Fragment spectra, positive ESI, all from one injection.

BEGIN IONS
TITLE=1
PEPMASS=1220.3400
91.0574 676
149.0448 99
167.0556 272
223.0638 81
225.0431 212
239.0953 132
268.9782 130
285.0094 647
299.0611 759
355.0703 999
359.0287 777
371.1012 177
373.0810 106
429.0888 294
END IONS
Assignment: Likely siloxane background ion. Estimated probability 0.95. Observed at 769 s.

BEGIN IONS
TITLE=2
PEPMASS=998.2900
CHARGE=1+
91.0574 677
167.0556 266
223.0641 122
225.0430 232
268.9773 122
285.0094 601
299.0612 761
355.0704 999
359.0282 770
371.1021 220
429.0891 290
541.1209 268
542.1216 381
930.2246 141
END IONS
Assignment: Likely siloxane background ion. Estimated probability 0.95. Observed at 762 s.

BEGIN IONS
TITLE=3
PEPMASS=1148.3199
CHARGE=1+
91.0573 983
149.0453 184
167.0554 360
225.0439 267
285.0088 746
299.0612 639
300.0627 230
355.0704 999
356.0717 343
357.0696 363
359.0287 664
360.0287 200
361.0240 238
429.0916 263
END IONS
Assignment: Likely siloxane background ion. Estimated probability 0.95. Observed at 780 s.

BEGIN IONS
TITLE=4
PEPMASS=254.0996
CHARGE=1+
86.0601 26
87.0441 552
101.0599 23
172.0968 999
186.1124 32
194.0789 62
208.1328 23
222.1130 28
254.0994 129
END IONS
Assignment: Low-mass fragments fit 172.0968 C8H14NO3+, 87.0441 C4H7O2+. Observed at 776 s.

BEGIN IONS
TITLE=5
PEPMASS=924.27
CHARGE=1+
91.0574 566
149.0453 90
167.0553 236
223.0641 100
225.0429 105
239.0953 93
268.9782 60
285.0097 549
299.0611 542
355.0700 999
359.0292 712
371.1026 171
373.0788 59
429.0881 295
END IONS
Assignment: Likely siloxane background ion. Estimated probability 0.95. Observed at 772 s.

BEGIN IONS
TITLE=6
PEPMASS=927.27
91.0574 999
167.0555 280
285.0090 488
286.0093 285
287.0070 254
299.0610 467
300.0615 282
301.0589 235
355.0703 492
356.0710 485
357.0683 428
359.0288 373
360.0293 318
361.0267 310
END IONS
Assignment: No confident match or formula. Observed at 764 s.

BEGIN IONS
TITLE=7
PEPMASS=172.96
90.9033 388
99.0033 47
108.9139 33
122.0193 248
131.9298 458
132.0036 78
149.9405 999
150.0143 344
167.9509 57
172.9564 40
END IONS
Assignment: Likely inorganic or metal-containing ion. Estimated probability 0.80. Observed at 789 s.

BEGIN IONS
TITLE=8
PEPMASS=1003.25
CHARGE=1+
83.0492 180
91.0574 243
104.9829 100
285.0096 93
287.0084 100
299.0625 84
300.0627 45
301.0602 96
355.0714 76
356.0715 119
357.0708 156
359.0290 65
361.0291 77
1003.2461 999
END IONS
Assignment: Low-mass fragments fit 83.0492 C5H7O+. Observed at 786 s.

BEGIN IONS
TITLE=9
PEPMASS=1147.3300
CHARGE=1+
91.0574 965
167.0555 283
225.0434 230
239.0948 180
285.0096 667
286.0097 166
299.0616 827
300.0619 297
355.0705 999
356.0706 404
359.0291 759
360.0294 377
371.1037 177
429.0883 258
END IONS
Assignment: Likely siloxane background ion. Estimated probability 0.95. Observed at 762 s.

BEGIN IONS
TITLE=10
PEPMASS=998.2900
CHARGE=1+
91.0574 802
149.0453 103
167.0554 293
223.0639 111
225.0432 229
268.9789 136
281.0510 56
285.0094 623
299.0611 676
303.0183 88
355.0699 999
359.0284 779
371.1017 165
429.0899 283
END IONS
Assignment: Likely siloxane background ion. Estimated probability 0.95. Observed at 789 s.

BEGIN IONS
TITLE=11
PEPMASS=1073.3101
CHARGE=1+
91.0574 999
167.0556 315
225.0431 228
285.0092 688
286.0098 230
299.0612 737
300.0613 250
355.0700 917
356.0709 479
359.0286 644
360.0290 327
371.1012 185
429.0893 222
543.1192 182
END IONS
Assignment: Likely siloxane background ion. Estimated probability 0.95. Observed at 784 s.

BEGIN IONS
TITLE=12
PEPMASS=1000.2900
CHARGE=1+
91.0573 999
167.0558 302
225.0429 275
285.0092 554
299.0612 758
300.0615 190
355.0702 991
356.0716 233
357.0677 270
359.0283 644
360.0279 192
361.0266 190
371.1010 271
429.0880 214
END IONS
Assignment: Likely siloxane background ion. Estimated probability 0.95. Observed at 774 s.

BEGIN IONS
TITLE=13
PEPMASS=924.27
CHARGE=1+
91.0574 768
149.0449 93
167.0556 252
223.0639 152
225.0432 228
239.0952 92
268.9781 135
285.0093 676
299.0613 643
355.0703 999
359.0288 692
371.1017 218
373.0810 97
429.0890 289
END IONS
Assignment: Likely siloxane background ion. Estimated probability 0.95. Observed at 760 s.

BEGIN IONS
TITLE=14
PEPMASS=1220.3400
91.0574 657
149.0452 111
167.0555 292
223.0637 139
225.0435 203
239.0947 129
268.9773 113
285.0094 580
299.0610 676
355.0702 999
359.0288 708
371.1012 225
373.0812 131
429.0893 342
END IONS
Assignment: Likely siloxane background ion. Estimated probability 0.95. Observed at 775 s.

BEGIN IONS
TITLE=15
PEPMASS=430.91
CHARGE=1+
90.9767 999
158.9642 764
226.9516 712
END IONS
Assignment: Likely inorganic or metal-containing ion. Estimated probability 0.80. Observed at 769 s.

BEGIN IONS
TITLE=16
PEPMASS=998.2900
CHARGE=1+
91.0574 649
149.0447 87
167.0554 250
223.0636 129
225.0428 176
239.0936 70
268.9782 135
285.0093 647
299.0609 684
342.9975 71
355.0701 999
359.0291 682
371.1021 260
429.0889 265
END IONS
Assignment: Likely siloxane background ion. Estimated probability 0.95. Observed at 768 s.

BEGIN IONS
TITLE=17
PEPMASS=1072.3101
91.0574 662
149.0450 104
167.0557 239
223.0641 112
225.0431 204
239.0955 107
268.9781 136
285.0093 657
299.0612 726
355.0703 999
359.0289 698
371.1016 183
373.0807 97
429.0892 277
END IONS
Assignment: Likely siloxane background ion. Estimated probability 0.95. Observed at 761 s.

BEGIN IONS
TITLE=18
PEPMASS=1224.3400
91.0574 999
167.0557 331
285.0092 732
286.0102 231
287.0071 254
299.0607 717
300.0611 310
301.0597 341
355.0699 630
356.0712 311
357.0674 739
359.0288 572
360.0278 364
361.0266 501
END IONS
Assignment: Likely siloxane background ion. Estimated probability 0.95. Observed at 765 s.

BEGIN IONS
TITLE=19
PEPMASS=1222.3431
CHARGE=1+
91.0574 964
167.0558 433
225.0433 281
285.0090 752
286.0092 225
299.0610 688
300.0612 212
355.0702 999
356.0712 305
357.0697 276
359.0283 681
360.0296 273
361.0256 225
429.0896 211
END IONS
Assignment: Likely siloxane background ion. Estimated probability 0.95. Observed at 781 s.

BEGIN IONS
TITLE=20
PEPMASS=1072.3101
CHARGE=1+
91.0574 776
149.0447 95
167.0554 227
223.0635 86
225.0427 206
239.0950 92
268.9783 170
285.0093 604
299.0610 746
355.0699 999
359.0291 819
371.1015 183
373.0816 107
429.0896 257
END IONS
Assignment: Likely siloxane background ion. Estimated probability 0.95. Observed at 773 s.

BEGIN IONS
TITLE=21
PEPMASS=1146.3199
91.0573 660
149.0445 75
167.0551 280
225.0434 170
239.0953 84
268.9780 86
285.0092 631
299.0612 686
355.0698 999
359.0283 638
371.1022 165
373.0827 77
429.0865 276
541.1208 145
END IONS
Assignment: Likely siloxane background ion. Estimated probability 0.95. Observed at 782 s.

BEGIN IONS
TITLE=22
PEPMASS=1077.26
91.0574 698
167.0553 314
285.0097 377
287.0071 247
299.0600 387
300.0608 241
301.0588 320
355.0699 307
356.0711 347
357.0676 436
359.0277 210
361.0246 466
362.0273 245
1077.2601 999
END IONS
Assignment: Unassigned. Observed at 767 s.

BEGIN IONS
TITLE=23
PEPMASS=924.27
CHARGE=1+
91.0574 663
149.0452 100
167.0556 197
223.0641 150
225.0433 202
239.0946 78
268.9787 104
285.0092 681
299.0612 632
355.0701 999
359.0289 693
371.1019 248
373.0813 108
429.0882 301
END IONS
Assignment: Likely siloxane background ion. Estimated probability 0.95. Observed at 784 s.

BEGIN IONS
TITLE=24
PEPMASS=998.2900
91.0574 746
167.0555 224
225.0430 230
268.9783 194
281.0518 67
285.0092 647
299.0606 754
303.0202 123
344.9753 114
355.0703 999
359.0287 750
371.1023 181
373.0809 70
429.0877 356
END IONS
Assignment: Likely siloxane background ion. Estimated probability 0.95. Observed at 775 s.

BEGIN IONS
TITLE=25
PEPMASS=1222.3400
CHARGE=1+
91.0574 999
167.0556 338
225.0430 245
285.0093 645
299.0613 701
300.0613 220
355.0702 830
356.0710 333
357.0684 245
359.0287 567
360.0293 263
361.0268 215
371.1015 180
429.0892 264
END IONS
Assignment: Likely siloxane background ion. Estimated probability 0.95. Observed at 769 s.

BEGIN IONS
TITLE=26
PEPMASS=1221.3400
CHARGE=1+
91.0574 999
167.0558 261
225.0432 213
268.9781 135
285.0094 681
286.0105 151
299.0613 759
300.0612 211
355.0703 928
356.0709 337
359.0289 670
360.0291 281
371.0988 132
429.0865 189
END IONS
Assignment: Likely siloxane background ion. Estimated probability 0.95. Observed at 763 s.

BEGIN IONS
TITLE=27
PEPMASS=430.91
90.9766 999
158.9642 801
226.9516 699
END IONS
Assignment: Likely inorganic or metal-containing ion. Estimated probability 0.80. Observed at 775 s.

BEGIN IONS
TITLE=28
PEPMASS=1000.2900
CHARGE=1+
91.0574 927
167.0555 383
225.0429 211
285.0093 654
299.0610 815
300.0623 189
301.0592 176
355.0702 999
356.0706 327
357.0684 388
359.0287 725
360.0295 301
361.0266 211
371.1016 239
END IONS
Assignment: Likely siloxane background ion. Estimated probability 0.95. Observed at 776 s.

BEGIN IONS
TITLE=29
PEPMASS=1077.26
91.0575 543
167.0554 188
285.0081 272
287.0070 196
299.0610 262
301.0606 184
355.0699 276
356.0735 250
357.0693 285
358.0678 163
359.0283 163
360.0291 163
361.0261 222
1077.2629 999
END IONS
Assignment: Unassigned. Observed at 778 s.

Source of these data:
Source given for the study: environmental samples
Acquired on: Q Exactive
Preparation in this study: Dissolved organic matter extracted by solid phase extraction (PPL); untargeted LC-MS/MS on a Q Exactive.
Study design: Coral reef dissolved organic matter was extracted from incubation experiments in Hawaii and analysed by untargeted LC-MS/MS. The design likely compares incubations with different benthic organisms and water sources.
Setting: coral reef incubation experiment
Material: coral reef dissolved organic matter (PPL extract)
Extract: solid phase extraction PPL
Study: Coral reef DOM - REACTOME Hawaii 2017
